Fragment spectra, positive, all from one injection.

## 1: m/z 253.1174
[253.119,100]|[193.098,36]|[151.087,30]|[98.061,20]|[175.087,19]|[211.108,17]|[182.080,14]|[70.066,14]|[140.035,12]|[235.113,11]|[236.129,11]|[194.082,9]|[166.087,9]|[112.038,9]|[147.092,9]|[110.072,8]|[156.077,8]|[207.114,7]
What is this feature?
Best ion formula, uncertain: C12H17N2O4+. This scan alone may not settle the call. Eluted at 6.5 min.
Annotated peaks: m/z 70.066 C4H8N+ | m/z 98.061 C5H8NO+ | m/z 140.035 C6H6NO3+ | m/z 147.092 C9H11N2+ | m/z 151.087 C8H11N2O+ | m/z 166.087 C9H12NO2+ (loss of C3H5NO2) | m/z 175.087 C10H11N2O+ (loss of C2H6O3) | m/z 193.098 C10H13N2O2+ (loss of C2H4O2) | m/z 194.082 C10H12NO3+ (loss of C2H5NO) | m/z 207.114 C11H15N2O2+ (loss of CH2O2) | m/z 211.108 C10H15N2O3+ (loss of C2H2O) | m/z 253.119 precursor

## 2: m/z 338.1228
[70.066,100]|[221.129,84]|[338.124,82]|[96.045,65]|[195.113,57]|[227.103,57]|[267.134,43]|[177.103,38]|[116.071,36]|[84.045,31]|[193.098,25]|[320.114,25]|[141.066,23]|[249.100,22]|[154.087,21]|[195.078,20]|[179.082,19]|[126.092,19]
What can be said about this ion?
Best ion formula, uncertain: C16H20NO7+. Eluted at 6.4 min.

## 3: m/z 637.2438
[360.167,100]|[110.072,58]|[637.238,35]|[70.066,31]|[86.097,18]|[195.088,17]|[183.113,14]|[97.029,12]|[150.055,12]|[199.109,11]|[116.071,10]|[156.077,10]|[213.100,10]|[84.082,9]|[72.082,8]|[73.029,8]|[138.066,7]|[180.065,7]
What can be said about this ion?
Low-mass fragments fit 156.077 C6H10N3O2+, 150.055 C8H8NO2+, 138.066 C6H8N3O+, 116.071 C5H10NO2+, 110.072 C5H8N3+, 97.029 C5H5O2+, 86.097 C5H12N+, 84.082 C5H10N+, 73.029 C3H5O2+, 72.082 C4H10N+, 70.066 C4H8N+. Possible markers: 110.072 (histidine immonium), 86.097 (leucine or isoleucine immonium), 70.066 (proline immonium). Eluted at 6.3 min.

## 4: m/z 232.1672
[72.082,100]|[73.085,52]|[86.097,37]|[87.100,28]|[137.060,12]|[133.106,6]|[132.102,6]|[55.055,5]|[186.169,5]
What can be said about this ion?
Low-mass fragments fit 132.102 C6H14NO2+, 86.097 C5H12N+, 72.082 C4H10N+. Possible markers: 86.097 (leucine or isoleucine immonium). Eluted at 6.4 min.

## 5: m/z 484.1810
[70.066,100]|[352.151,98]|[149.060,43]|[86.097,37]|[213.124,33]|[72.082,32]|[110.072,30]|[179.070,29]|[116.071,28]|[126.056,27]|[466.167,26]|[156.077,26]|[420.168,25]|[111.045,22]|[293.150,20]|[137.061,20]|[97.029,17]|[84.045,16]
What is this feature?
Best ion formula, uncertain: C22H30NO11+. Eluted at 6.5 min.
Annotated peaks: m/z 70.066 C4H8N+ | m/z 72.082 C4H10N+ | m/z 84.045 C4H6NO+ | m/z 86.097 C5H12N+ | m/z 97.029 C5H5O2+ | m/z 111.045 C6H7O2+ | m/z 116.071 C5H10NO2+ | m/z 126.056 C6H8NO2+ | m/z 137.061 C8H9O2+ | m/z 149.060 C9H9O2+ | m/z 179.070 C10H11O3+ | m/z 420.168 C21H26NO8+ (loss of CH2O2 + H2O)

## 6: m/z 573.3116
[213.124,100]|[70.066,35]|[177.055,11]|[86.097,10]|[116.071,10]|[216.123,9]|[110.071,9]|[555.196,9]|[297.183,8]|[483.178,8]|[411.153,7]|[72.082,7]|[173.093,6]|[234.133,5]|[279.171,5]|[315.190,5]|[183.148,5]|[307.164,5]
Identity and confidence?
Low-mass fragments fit 173.093 C7H13N2O3+, 116.071 C5H10NO2+, 86.097 C5H12N+, 72.082 C4H10N+, 70.066 C4H8N+. Possible markers: 70.066 (proline immonium). Eluted at 6.4 min.

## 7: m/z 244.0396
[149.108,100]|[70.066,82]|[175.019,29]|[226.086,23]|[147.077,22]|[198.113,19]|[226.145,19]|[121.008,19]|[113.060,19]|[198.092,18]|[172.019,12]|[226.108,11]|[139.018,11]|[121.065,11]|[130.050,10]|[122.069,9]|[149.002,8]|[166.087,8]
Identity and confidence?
Low-mass fragments fit 130.050 C5H8NO3+, 121.065 C8H9O+, 113.060 C6H9O2+, 70.066 C4H8N+. Possible markers: 70.066 (proline immonium). Eluted at 6.6 min.

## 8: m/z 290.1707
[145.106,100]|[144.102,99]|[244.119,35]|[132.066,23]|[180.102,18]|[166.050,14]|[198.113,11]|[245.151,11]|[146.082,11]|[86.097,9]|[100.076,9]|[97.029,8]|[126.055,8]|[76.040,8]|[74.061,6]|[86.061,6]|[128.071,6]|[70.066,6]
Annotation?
Best ion formula, uncertain: C12H24N3O5+. The call may need more than this one scan. Eluted at 6.5 min.
Annotated peaks: m/z 70.066 C4H8N+ | m/z 74.061 C3H8NO+ | m/z 76.040 C2H6NO2+ | m/z 86.061 C4H8NO+ | m/z 86.097 C5H12N+ | m/z 97.029 C5H5O2+ | m/z 100.076 C5H10NO+ | m/z 126.055 C6H8NO2+ | m/z 128.071 C6H10NO2+ | m/z 132.066 C5H10NO3+ | m/z 144.102 C7H14NO2+ | m/z 146.082 C6H12NO3+ | m/z 180.102 C10H14NO2+ | m/z 198.113 C10H16NO3+ (loss of C2H8N2O2) | m/z 244.119 C11H18NO5+ (loss of CH6N2) | m/z 245.151 C11H21N2O4+ (loss of CH3NO)

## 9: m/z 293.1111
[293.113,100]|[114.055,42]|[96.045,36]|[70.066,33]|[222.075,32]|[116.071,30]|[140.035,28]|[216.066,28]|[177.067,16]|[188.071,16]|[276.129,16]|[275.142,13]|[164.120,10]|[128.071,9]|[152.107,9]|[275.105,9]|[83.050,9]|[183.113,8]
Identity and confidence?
Best ion formula, uncertain: C14H17N2O5+. Eluted at 6.4 min.
Annotated peaks: m/z 70.066 C4H8N+ | m/z 83.050 C5H7O+ | m/z 96.045 C5H6NO+ | m/z 114.055 C5H8NO2+ | m/z 116.071 C5H10NO2+ | m/z 128.071 C6H10NO2+ | m/z 140.035 C6H6NO3+ | m/z 152.107 C9H14NO+ | m/z 164.120 C11H16O+• | m/z 177.067 C9H9N2O2+ | m/z 188.071 C11H10NO2+ | m/z 216.066 C12H10NO3+ (loss of C2H7NO2) | m/z 293.113 precursor

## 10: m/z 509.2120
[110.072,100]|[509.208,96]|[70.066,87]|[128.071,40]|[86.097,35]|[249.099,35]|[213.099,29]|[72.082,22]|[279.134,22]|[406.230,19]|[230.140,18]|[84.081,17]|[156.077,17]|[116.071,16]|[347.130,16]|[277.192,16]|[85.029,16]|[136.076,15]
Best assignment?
Candidate ion formulas, none certain: C18H34N6O9P+ 0.11. Low-mass fragments fit 156.077 C6H10N3O2+, 136.076 C8H10NO+, 128.071 C6H10NO2+, 116.071 C5H10NO2+, 110.072 C5H8N3+, 86.097 C5H12N+, 85.029 C4H5O2+, 84.081 C5H10N+, 70.066 C4H8N+. Possible markers: 110.072 (histidine immonium), 86.097 (leucine or isoleucine immonium), 84.081 (lysine or pipecolate immonium). Eluted at 6.4 min.

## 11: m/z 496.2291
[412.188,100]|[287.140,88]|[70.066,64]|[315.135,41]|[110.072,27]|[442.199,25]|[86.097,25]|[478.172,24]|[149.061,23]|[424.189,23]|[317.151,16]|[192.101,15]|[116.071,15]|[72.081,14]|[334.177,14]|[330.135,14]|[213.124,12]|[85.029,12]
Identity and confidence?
Mass differences fit 3 H2O to 442.199, C6H10O5 to 334.177. Low-mass fragments fit 116.071 C5H10NO2+, 110.072 C5H8N3+, 86.097 C5H12N+, 85.029 C4H5O2+, 72.081 C4H10N+, 70.066 C4H8N+. Possible markers: 110.072 (histidine immonium), 86.097 (leucine or isoleucine immonium), 70.066 (proline immonium). Eluted at 6.5 min.

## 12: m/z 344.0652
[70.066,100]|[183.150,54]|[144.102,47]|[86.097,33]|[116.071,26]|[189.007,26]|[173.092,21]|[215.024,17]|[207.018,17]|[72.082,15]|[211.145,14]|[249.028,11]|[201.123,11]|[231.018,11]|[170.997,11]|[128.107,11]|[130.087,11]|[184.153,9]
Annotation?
Mass differences fit C5H7NO3 to 215.024. Low-mass fragments fit 173.092 C7H13N2O3+, 144.102 C7H14NO2+, 130.087 C6H12NO2+, 128.107 C7H14NO+, 116.071 C5H10NO2+, 86.097 C5H12N+, 72.082 C4H10N+, 70.066 C4H8N+. Possible markers: 86.097 (leucine or isoleucine immonium), 70.066 (proline immonium). Eluted at 6.6 min.

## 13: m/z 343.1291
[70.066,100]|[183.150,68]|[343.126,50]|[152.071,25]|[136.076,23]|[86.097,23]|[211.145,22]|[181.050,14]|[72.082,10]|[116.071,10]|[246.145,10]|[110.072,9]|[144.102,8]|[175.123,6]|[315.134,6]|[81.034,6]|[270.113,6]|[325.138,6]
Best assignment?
Candidate ion formulas, none certain: C18H19N2O5+ 0.20. Low-mass fragments fit 152.071 C8H10NO2+, 144.102 C7H14NO2+, 136.076 C8H10NO+, 116.071 C5H10NO2+, 110.072 C5H8N3+, 86.097 C5H12N+, 81.034 C5H5O+, 72.082 C4H10N+, 70.066 C4H8N+. Possible markers: 136.076 (tyrosine immonium), 86.097 (leucine or isoleucine immonium), 70.066 (proline immonium). Eluted at 6.6 min.

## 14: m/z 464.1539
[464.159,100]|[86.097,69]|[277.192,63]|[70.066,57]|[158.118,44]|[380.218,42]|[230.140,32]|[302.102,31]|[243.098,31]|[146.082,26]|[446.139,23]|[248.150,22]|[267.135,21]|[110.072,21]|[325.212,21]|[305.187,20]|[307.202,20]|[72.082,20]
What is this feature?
Mass differences fit C6H10O5 to 302.102. Low-mass fragments fit 158.118 C8H16NO2+, 146.082 C6H12NO3+, 110.072 C5H8N3+, 86.097 C5H12N+, 72.082 C4H10N+, 70.066 C4H8N+. Possible markers: 110.072 (histidine immonium), 86.097 (leucine or isoleucine immonium), 70.066 (proline immonium). Eluted at 6.5 min.

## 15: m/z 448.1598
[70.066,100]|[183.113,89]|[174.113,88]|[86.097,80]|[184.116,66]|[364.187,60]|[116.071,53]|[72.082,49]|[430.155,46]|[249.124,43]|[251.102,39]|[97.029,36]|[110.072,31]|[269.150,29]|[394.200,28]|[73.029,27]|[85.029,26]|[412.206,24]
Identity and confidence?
Low-mass fragments fit 174.113 C8H16NO3+, 116.071 C5H10NO2+, 110.072 C5H8N3+, 97.029 C5H5O2+, 86.097 C5H12N+, 85.029 C4H5O2+, 73.029 C3H5O2+, 72.082 C4H10N+, 70.066 C4H8N+. Possible markers: 110.072 (histidine immonium), 86.097 (leucine or isoleucine immonium), 70.066 (proline immonium). Eluted at 6.5 min.

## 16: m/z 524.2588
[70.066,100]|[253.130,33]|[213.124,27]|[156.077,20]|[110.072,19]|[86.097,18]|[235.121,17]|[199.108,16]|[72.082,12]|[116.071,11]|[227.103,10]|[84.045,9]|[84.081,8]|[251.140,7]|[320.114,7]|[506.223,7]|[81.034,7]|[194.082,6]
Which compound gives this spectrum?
Low-mass fragments fit 156.077 C6H10N3O2+, 116.071 C5H10NO2+, 110.072 C5H8N3+, 86.097 C5H12N+, 84.081 C5H10N+, 84.045 C4H6NO+, 81.034 C5H5O+, 72.082 C4H10N+, 70.066 C4H8N+. Possible markers: 110.072 (histidine immonium), 86.097 (leucine or isoleucine immonium), 70.066 (proline immonium). Eluted at 6.4 min.

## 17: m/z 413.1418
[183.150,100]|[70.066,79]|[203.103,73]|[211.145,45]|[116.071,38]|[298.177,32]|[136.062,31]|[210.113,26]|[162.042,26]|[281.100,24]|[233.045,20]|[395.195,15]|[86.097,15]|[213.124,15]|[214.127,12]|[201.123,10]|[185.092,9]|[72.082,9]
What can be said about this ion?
Best ion formula, uncertain: C15H21N6O8+. Eluted at 6.5 min.
Annotated peaks: m/z 70.066 C4H8N+ | m/z 72.082 C4H10N+ | m/z 86.097 C5H12N+ | m/z 116.071 C5H10NO2+ | m/z 136.062 C5H6N5+ | m/z 162.042 C6H4N5O+ | m/z 185.092 C8H13N2O3+ | m/z 201.123 C9H17N2O3+ | m/z 203.103 C8H15N2O4+ | m/z 210.113 C11H16NO3+ | m/z 211.145 C11H19N2O2+ | m/z 213.124 C10H17N2O3+

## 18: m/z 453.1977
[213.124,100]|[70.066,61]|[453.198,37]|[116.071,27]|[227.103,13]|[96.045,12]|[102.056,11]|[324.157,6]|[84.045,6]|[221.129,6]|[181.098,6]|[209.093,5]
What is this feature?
Ion formula C20H29N4O8+; adduct and structure open. Likely class: Polypeptides. Eluted at 6.6 min.
Structure candidates for C20H30N4O9 [M+H-H2O]+, most likely first: 0.21 NC(CCC(=O)O)C(=O)NC(CCC(=O)O)C(=O)N1CCCC1C(=O)N1CCCC1C(=O)O (in silico) | 0.79 something else
Annotated peaks: m/z 70.066 C4H8N+ | m/z 84.045 C4H6NO+ | m/z 96.045 C5H6NO+ | m/z 102.056 C4H8NO2+ | m/z 116.071 C5H10NO2+ | m/z 181.098 C9H13N2O2+ | m/z 209.093 C10H13N2O3+ | m/z 213.124 C10H17N2O3+ | m/z 221.129 C12H17N2O2+ | m/z 227.103 C10H15N2O4+ | m/z 324.157 C15H22N3O5+ | m/z 453.198 precursor

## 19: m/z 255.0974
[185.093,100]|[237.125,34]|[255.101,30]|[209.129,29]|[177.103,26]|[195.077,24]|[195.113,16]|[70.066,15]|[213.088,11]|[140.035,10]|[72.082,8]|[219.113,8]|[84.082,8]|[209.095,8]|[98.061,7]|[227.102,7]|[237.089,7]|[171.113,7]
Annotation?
Best ion formula, uncertain: C11H15N2O5+. Another ion of the same compound would help confirm this. Eluted at 6.5 min.
Annotated peaks: m/z 70.066 C4H8N+ | m/z 72.082 C4H10N+ | m/z 84.082 C5H10N+ | m/z 98.061 C5H8NO+ | m/z 140.035 C6H6NO3+ | m/z 171.113 C8H15N2O2+ (loss of C3O3) | m/z 177.103 C10H13N2O+ (loss of CH2O4) | m/z 185.093 C8H13N2O3+ (loss of C3H2O2) | m/z 195.077 C9H11N2O3+ (loss of C2H4O2) | m/z 213.088 C9H13N2O4+ (loss of C2H2O) | m/z 237.089 C11H13N2O4+ (loss of H2O) | m/z 255.101 precursor

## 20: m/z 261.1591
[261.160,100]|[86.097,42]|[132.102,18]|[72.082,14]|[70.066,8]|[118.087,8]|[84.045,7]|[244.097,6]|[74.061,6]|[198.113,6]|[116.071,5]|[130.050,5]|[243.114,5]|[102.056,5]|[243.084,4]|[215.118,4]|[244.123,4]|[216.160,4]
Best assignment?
Candidate ion formulas, none certain: C15H21N2O2+ 0.28. Mass differences fit C2H6O to 215.118. Low-mass fragments fit 132.102 C6H14NO2+, 118.087 C5H12NO2+, 116.071 C5H10NO2+, 102.056 C4H8NO2+, 86.097 C5H12N+, 84.045 C4H6NO+, 74.061 C3H8NO+, 72.082 C4H10N+, 70.066 C4H8N+. Possible markers: 86.097 (leucine or isoleucine immonium), 84.045 (glutamate or glutamine fragment), 70.066 (proline immonium). Eluted at 6.5 min.

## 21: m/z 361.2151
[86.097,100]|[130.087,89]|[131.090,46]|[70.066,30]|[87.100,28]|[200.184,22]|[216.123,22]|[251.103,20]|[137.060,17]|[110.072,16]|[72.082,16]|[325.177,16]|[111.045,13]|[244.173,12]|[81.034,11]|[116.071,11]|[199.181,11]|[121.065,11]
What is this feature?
Low-mass fragments fit 130.087 C6H12NO2+, 121.065 C8H9O+, 116.071 C5H10NO2+, 111.045 C6H7O2+, 110.072 C5H8N3+, 86.097 C5H12N+, 81.034 C5H5O+, 72.082 C4H10N+, 70.066 C4H8N+. Possible markers: 110.072 (histidine immonium), 86.097 (leucine or isoleucine immonium), 70.066 (proline immonium). Eluted at 6.4 min.

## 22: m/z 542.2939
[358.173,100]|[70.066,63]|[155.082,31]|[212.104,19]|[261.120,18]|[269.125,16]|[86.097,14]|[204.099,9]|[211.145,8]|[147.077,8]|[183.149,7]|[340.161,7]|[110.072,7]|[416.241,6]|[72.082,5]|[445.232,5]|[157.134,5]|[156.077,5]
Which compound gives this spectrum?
Low-mass fragments fit 155.082 C7H11N2O2+, 147.077 C5H11N2O3+, 110.072 C5H8N3+, 86.097 C5H12N+, 72.082 C4H10N+, 70.066 C4H8N+. Possible markers: 70.066 (proline immonium). Eluted at 6.4 min.

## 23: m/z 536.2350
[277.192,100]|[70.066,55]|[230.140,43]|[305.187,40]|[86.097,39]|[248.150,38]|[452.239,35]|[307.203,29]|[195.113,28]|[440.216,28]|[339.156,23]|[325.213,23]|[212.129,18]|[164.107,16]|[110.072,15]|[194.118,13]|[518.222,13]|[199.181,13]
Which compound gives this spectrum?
Candidate ion formulas, none certain: C24H34N5O9+ 0.30. Low-mass fragments fit 110.072 C5H8N3+, 86.097 C5H12N+, 70.066 C4H8N+. Possible markers: 110.072 (histidine immonium), 86.097 (leucine or isoleucine immonium), 70.066 (proline immonium). Eluted at 6.5 min.

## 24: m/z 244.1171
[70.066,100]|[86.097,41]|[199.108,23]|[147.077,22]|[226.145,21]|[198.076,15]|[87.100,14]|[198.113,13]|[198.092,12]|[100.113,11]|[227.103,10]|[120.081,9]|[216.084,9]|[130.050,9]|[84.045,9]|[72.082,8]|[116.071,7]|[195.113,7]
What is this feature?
Ion C11H18NO5+, likely [M+H]+ of C11H17NO5; structure open. This scan alone may not settle the call. Eluted at 6.4 min.
Annotated peaks: m/z 70.066 C4H8N+ | m/z 72.082 C4H10N+ | m/z 84.045 C4H6NO+ | m/z 86.097 C5H12N+ | m/z 100.113 C6H14N+ | m/z 116.071 C5H10NO2+ | m/z 120.081 C8H10N+ | m/z 130.050 C5H8NO3+ | m/z 198.113 C10H16NO3+ (loss of CH2O2)

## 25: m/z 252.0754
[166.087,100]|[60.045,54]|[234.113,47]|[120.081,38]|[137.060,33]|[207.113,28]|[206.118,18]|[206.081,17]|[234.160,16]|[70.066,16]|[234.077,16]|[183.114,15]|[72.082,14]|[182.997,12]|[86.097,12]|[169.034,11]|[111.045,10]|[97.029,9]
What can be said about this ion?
Low-mass fragments fit 120.081 C8H10N+, 111.045 C6H7O2+, 97.029 C5H5O2+, 86.097 C5H12N+, 72.082 C4H10N+, 70.066 C4H8N+, 60.045 C2H6NO+. Possible markers: 120.081 (phenylalanine immonium), 70.066 (proline immonium). Eluted at 6.4 min.

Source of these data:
Source given for the study: cereal vinegar sediment (food)
Instrument: Q Exactive HF-X
Sample: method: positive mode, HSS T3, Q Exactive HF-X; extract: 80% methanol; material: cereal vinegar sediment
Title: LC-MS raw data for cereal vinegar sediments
Tags: cereal vinegar sediment, LC-MS
Repository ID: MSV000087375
